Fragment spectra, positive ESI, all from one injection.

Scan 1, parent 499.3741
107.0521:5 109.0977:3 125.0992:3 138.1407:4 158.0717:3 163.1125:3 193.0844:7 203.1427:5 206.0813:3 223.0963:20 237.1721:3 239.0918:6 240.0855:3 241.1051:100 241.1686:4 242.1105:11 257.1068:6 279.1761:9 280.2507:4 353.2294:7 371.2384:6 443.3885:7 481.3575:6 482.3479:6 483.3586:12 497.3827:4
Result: Ion formula probably C32H51O4+. This scan alone may not settle the call. Much of the strong signal is not assigned to this ion. tR 11.9 min.

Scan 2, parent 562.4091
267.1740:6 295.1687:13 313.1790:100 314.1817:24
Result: Ion formula probably C33H56NO6+. Much of the strong signal is not assigned to this ion. tR 12.1 min.

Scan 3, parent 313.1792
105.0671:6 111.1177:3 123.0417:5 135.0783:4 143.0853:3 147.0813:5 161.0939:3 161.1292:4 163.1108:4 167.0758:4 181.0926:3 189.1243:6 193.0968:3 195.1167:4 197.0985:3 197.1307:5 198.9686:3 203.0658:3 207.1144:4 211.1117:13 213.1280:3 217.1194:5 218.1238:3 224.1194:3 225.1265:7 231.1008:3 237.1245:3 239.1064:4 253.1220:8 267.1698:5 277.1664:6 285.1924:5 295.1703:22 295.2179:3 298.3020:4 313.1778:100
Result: C20H25O3+; most likely C20H24O3 as [M+H]+. No structure assigned. tR 11.6 min.
Peaks:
- 313.1778 C20H25O3+ (precursor)
- 295.1703 C20H23O2+ (H2O lost)
- 253.1220 C17H17O2+ (C3H8O lost)
- 239.1064 C16H15O2+ (C4H10O lost)
- 237.1245 C17H17O+ (C3H8O2 lost)
- 231.1008 C14H15O3+ (C6H10 lost)
- 225.1265 C16H17O+ (C4H8O2 lost)
- 217.1194 C14H17O2+ (C6H8O lost)
- 213.1280 C15H17O+
- 211.1117 C15H15O+
- 207.1144 C16H15+
- 197.1307 C15H17+
- 195.1167 C15H15+
- 163.1108 C11H15O+
- 161.0939 C11H13O+
- 147.0813 C10H11O+
- 143.0853 C11H11+
- 135.0783 C9H11O+
- 111.1177 C8H15+

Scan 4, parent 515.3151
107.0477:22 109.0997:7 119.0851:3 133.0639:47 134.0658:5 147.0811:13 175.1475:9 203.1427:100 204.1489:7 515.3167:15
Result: Ion formula probably C34H43O4+. Another ion of the same compound would help confirm this. tR 11.6 min.
Peaks:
- 515.3167 C34H43O4+ (precursor)
- 203.1427 C14H19O+
- 175.1475 C13H19+
- 147.0811 C10H11O+
- 133.0639 C9H9O+
- 109.0997 C8H13+
- 107.0477 C7H7O+

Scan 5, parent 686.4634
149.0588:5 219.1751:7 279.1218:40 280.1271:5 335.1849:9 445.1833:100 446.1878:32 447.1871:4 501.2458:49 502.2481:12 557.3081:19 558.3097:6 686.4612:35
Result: C40H64NO8+; most likely C40H60O8 as [M+NH4]+. No structure assigned. tR 12.0 min.
Structure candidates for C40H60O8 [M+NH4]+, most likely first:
- CC(C)(C)c1cc(CCC(=O)OCC2(COC(=O)CCc3cc(C(C)(C)C)c(O)c(C(C)(C)C)c3)COCOC2)cc(C(C)(C)C)c1O (in silico) (0.17)
- not listed (0.83)
Peaks:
- 686.4612 C40H64NO8+ (precursor)
- 557.3081 C32H45O8+
- 501.2458 C28H37O8+
- 445.1833 C24H29O8+
- 335.1849 C19H27O5+
- 279.1218 C15H19O5+
- 219.1751 C15H23O+
- 149.0588 C9H9O2+

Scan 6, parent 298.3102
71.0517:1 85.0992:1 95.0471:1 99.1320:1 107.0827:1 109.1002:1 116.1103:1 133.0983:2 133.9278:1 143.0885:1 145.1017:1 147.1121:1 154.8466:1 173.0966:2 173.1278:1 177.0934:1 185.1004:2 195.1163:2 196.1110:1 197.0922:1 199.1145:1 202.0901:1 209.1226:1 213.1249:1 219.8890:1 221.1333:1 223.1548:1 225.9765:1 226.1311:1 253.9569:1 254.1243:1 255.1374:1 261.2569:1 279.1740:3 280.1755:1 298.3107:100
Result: Ion formula probably C19H40NO+. tR 11.8 min.

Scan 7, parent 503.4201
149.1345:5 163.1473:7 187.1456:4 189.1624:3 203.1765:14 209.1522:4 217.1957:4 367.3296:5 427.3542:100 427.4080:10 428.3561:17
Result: Candidate ion formulas, none certain: C31H55N2O3+ 0.51. Top candidate: [M+H]+ of C31H54N2O3. If C31H55N2O3+: main product ions: 427.4080 C29H51N2+, 427.3542 C29H47O2+, 367.3296 C22H43N2O2+, 209.1522 C13H21O2+, 203.1765 C10H23N2O2+, 163.1473 C12H19+. tR 12.3 min.

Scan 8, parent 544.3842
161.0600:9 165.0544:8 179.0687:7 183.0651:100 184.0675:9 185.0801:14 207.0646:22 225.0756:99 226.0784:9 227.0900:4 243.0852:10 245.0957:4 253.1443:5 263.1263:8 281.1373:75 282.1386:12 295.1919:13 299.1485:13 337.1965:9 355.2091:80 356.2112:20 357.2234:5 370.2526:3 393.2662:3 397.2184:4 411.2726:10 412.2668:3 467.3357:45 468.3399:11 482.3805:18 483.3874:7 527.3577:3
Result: Ion formula probably C29H54NO8+. tR 11.7 min.
Peaks:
- 482.3805 C28H52NO5+ (CH2O3 lost)
- 467.3357 C27H47O6+ (C2H7NO2 lost)
- 411.2726 C23H39O6+
- 357.2234 C19H33O6+
- 355.2091 C19H31O6+
- 299.1485 C15H23O6+
- 295.1919 C17H27O4+
- 281.1373 C15H21O5+
- 263.1263 C15H19O4+
- 253.1443 C14H21O4+
- 243.0852 C11H15O6+
- 227.0900 C11H15O5+
- 225.0756 C11H13O5+
- 207.0646 C11H11O4+
- 185.0801 C9H13O4+
- 183.0651 C9H11O4+
- 179.0687 C10H11O3+
- 165.0544 C9H9O3+
- 161.0600 C10H9O2+

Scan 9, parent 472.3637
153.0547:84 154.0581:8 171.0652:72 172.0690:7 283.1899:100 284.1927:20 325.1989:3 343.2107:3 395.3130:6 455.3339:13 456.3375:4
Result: Ion formula probably C26H50NO6+. This scan alone may not settle the call. tR 12.4 min.
Peaks:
- 455.3339 C26H47O6+ (NH3 lost)
- 395.3130 C24H43O4+ (C2H7NO2 lost)
- 283.1899 C16H27O4+
- 171.0652 C8H11O4+
- 153.0547 C8H9O3+

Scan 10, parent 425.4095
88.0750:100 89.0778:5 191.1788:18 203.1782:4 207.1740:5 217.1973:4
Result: Candidate ion formulas, none certain: C26H53N2O2+ 0.62. Top candidate: [M+H]+ of C26H52N2O2. If C26H53N2O2+: fragments: 207.1740 C14H23O+, 203.1782 C15H23+, 191.1788 C14H23+, 88.0750 C4H10NO+. tR 12.4 min.

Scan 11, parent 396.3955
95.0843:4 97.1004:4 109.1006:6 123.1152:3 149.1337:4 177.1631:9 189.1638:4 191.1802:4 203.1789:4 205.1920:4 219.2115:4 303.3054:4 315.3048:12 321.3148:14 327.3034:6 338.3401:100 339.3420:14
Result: Ion formula probably C24H50N3O+. Another ion of the same compound would help confirm this. tR 12.4 min.
Peaks:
- 338.3401 C22H44NO+ (C2H6N2 lost)
- 321.3148 C22H41O+ (C2H9N3 lost)
- 191.1802 C14H23+
- 177.1631 C13H21+
- 109.1006 C8H13+
- 97.1004 C7H13+
- 95.0843 C7H11+

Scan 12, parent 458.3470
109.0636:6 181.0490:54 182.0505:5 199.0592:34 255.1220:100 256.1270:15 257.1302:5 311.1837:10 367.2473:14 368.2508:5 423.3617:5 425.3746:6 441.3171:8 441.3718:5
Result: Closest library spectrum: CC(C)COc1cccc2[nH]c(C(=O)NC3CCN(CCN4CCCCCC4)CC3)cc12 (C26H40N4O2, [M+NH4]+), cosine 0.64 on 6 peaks; too weak to name it. tR 12.0 min.

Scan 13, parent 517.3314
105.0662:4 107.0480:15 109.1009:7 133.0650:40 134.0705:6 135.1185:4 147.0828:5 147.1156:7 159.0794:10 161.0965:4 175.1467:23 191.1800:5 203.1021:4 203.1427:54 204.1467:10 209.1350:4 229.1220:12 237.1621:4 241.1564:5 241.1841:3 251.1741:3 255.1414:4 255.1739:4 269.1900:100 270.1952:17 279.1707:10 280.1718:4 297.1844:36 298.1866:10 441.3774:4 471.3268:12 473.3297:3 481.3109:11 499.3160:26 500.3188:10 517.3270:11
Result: Neutral losses: H2O to 499.3160, 2 H2O to 481.3109, CH2O2 to 471.3268. Candidate ion formulas, none certain: C34H45O4+ 0.66. If C34H45O4+: peaks explained: 499.3160 C34H43O3+, 481.3109 C34H41O2+, 471.3268 C33H43O2+, 297.1844 C20H25O2+, 279.1707 C20H23O+, 269.1900 C19H25O+, 241.1564 C17H21O+, 237.1621 C18H21+, 229.1220 C15H17O2+, 203.1427 C14H19O+, 191.1800 C14H23+, 175.1467 C13H19+, 159.0794 C11H11O+, 147.1156 C11H15+, 133.0650 C9H9O+, 109.1009 C8H13+, 107.0480 C7H7O+. tR 12.0 min.

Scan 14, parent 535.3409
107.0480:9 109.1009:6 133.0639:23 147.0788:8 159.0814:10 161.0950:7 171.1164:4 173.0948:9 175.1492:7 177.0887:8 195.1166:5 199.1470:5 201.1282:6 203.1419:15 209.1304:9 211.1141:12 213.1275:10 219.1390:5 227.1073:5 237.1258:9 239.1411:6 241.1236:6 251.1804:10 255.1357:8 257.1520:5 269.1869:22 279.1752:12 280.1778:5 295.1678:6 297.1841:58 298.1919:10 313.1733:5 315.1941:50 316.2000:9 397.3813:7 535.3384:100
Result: Candidate ion formulas, none certain: C34H47O5+ 0.30. tR 11.8 min.

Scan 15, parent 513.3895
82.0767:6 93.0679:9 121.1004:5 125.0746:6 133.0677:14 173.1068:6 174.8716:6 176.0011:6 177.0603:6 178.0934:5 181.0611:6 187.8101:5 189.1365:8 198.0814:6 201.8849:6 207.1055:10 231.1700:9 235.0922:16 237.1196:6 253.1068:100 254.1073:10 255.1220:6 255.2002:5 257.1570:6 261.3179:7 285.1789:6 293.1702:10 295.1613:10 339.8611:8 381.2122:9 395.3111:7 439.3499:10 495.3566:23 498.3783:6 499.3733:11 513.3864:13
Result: Candidate ion formulas, none certain: C28H53N2O6+ 0.15. tR 12.4 min.

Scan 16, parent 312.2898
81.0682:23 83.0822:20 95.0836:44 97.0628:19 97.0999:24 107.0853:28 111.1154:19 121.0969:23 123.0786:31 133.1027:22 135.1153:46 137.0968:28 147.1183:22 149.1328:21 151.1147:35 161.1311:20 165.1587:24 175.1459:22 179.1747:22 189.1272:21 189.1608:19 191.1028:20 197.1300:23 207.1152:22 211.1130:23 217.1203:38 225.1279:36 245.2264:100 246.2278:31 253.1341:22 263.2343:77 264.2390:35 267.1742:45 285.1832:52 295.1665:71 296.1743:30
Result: Ion formula probably C19H38NO2+. Much of the strong signal is not assigned to this ion. tR 12.0 min.

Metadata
Sample origin: Euphorbia weberbaueri
Instrument: Maxis II q-TOF
Study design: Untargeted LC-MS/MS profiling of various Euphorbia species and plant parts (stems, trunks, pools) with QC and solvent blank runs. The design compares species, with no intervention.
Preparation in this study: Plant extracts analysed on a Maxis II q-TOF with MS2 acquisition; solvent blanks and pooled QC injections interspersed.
Data set: Various plant parts
